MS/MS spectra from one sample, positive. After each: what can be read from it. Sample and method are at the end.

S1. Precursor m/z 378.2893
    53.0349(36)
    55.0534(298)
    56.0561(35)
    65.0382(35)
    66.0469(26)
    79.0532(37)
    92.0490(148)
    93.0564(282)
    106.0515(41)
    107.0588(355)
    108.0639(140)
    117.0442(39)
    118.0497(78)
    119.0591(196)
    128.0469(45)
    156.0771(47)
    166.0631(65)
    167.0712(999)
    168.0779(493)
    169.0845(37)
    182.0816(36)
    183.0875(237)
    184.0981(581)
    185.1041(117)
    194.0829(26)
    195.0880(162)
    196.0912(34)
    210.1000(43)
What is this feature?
Fragments with one fitting formula: 118.0497 C4H8NO3+, 55.0534 C4H7+. No formula scored well. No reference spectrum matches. RT 2.5 min.

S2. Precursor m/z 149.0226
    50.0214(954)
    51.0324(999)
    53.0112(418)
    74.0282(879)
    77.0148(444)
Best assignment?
Best ion formula, uncertain: C8H5O3+. This scan alone may not settle the call. Much of the strong signal is not assigned to this ion. RT 2.6 min.

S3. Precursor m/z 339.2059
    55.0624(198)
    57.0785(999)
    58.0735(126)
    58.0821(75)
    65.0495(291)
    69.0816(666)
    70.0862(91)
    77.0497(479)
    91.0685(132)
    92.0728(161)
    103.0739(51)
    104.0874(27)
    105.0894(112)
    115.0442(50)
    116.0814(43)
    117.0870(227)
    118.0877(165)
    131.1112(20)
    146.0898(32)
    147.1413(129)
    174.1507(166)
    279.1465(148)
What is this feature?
Best ion formula, uncertain: C21H27N2O2+. This scan alone may not settle the call. Much of the strong signal is not assigned to this ion. RT 2.6 min.

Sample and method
Species: Antarctic bacteria
MS platform: Agilent QTOF
Treatment: lipopolysaccharide (LPS)
Medium: ES
Project: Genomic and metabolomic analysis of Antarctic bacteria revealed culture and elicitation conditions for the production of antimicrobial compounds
